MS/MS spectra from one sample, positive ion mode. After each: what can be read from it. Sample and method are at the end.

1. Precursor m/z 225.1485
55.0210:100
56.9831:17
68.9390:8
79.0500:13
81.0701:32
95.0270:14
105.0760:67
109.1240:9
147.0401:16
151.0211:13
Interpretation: Best ion formula, uncertain: C13H21O3+. RT 10.2 min.

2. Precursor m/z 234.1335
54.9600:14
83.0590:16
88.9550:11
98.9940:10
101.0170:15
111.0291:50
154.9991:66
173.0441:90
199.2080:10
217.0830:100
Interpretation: Not annotated. RT 10.2 min.

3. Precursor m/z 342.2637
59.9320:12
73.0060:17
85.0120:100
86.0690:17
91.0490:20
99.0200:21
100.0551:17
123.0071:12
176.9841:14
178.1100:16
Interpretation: Ion formula C19H36NO4+; adduct and structure open. This scan alone may not settle the call. Much of the strong signal is not assigned to this ion. RT 10.3 min.

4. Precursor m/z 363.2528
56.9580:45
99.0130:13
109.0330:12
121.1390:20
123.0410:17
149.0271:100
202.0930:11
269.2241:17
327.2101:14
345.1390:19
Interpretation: Best ion formula, uncertain: C22H35O4+. RT 10.3 min.

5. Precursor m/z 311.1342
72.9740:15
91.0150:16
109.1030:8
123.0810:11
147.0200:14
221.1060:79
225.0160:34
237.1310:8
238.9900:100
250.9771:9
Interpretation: Likely siloxane background ion. This scan alone may not settle the call. (p = 0.93). RT 10.3 min.

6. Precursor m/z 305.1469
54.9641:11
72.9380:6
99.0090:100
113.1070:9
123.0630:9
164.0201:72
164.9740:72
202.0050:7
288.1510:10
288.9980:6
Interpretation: Ion formula C14H22N2NaO4+; adduct and structure open. This scan alone may not settle the call. RT 10.3 min.

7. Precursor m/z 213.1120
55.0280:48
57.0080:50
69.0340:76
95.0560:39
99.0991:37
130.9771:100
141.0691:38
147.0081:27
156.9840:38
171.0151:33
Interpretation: Best ion formula, uncertain: C11H17O4+. RT 10.3 min.

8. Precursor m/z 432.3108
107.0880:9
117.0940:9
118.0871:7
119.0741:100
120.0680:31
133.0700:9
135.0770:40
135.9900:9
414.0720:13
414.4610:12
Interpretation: Best ion formula, uncertain: C26H42NO4+. RT 10.4 min.

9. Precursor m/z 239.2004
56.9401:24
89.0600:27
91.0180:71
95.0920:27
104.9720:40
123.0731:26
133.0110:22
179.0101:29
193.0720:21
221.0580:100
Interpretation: Best ion formula, uncertain: C15H27O2+. RT 10.4 min.

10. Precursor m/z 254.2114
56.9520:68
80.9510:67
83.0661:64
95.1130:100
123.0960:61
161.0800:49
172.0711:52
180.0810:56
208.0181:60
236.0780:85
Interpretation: Best ion formula, uncertain: C15H28NO2+. RT 10.4 min.

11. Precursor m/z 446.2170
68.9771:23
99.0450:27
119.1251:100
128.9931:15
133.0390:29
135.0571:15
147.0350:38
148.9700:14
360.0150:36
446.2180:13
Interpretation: Best ion formula, uncertain: C24H32NO7+. This scan alone may not settle the call. Much of the strong signal is not assigned to this ion. RT 10.4 min.

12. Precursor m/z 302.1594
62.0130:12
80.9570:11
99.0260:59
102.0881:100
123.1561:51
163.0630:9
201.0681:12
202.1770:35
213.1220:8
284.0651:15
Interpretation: Ion formula C14H24NO6+; adduct and structure open. This scan alone may not settle the call. RT 10.4 min.

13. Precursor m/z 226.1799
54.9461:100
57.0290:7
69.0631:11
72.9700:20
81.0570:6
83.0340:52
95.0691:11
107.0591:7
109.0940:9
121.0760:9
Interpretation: Best ion formula, uncertain: C13H24NO2+. This scan alone may not settle the call. Much of the strong signal is not assigned to this ion. RT 10.4 min.

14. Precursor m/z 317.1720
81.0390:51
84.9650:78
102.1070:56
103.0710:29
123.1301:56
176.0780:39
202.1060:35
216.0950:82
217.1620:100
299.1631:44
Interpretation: Unknown. RT 10.4 min.

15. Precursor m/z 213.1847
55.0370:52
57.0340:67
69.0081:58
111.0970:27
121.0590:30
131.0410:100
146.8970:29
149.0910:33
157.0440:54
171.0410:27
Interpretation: Best ion formula, uncertain: C13H25O2+. Much of the strong signal is not assigned to this ion. RT 10.4 min.

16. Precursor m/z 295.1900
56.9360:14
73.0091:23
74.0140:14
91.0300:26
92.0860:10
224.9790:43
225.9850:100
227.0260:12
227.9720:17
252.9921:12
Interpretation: Likely siloxane background ion. This scan alone may not settle the call. (p = 0.93). RT 10.4 min.

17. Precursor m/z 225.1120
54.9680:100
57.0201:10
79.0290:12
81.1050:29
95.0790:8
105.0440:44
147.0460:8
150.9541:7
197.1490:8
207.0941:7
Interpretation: Ion formula C12H17O4+; adduct and structure open. This scan alone may not settle the call. RT 10.4 min.

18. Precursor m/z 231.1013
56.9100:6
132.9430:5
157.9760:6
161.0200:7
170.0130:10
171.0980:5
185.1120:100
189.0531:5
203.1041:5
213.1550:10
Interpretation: Best ion formula, uncertain: C14H15O3+. This scan alone may not settle the call. Much of the strong signal is not assigned to this ion. RT 10.4 min.

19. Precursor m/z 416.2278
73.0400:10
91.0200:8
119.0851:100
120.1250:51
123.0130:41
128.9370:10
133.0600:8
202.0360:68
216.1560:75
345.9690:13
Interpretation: Unknown. RT 10.4 min.

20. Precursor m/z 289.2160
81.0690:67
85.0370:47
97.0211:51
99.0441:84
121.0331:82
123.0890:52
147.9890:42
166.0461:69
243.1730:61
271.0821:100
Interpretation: Best ion formula, uncertain: C19H29O2+. RT 10.4 min.

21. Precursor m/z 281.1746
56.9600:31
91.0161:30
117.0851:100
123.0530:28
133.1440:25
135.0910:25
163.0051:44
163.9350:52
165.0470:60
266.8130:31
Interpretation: No annotation. RT 10.4 min.

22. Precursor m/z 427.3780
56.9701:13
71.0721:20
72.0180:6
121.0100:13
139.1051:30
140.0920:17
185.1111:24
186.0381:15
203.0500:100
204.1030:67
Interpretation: Ion formula C26H51O4+; adduct and structure open. This scan alone may not settle the call. Much of the strong signal is not assigned to this ion. RT 10.4 min.

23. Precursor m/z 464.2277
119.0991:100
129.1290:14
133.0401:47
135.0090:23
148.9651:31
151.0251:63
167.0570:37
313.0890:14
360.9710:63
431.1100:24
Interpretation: Ion formula C24H34NO8+; adduct and structure open. This scan alone may not settle the call. Much of the strong signal is not assigned to this ion. RT 10.4 min.

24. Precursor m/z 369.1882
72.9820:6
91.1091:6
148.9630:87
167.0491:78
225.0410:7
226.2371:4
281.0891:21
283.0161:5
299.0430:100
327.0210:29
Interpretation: Likely siloxane background ion. This scan alone may not settle the call. (p = 0.93). RT 10.4 min.

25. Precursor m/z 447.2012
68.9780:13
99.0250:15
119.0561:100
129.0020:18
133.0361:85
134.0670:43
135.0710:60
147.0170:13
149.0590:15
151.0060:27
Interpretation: Best ion formula, uncertain: C24H31O8+. This scan alone may not settle the call. Much of the strong signal is not assigned to this ion. RT 10.4 min.

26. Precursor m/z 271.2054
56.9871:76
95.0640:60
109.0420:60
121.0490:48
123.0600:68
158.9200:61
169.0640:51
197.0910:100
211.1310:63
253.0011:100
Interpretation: Unassigned. RT 10.4 min.

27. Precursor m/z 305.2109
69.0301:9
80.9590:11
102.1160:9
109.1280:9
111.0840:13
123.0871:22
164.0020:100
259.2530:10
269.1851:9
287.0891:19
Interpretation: Best ion formula, uncertain: C19H29O3+. This scan alone may not settle the call. Much of the strong signal is not assigned to this ion. RT 10.4 min.

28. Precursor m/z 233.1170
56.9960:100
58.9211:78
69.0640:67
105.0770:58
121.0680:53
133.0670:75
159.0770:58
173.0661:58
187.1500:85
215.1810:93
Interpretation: Unassigned. RT 10.4 min.

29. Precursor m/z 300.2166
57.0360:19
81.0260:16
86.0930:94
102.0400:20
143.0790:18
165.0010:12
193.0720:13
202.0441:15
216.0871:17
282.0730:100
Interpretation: Best ion formula, uncertain: C16H30NO4+. This scan alone may not settle the call. Much of the strong signal is not assigned to this ion. RT 10.5 min.

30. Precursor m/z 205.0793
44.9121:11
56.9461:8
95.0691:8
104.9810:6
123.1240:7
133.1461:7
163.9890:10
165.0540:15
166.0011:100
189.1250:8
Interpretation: Best ion formula, uncertain: C11H13N2S+. This scan alone may not settle the call. Much of the strong signal is not assigned to this ion. RT 10.5 min.

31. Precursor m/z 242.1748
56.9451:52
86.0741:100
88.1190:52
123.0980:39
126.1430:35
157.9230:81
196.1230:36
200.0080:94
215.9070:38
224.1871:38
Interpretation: Unassigned. RT 10.5 min.

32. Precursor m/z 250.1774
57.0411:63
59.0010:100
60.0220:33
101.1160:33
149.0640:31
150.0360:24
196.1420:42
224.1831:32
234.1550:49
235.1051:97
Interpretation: Best ion formula, uncertain: C13H25NNaO2+. This ion alone may not settle the call. Much of the strong signal is not assigned to this ion. RT 10.5 min.

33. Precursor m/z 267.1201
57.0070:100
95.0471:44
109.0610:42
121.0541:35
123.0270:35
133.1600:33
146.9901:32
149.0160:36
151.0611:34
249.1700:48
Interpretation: Not annotated. RT 10.5 min.

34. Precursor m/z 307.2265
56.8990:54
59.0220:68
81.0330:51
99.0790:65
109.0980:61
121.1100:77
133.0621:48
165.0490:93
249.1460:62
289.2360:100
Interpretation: Best ion formula, uncertain: C19H31O3+. This spectrum alone may not be enough to confirm it. RT 10.5 min.

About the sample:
Organism: Homo sapiens
Mass spectrometer: Orbitrap Eclipse
Run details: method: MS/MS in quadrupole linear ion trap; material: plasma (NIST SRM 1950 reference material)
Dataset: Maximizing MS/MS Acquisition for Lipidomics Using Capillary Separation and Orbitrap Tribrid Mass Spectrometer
Keywords: lipidomics, nanoLC, tribrid instrument
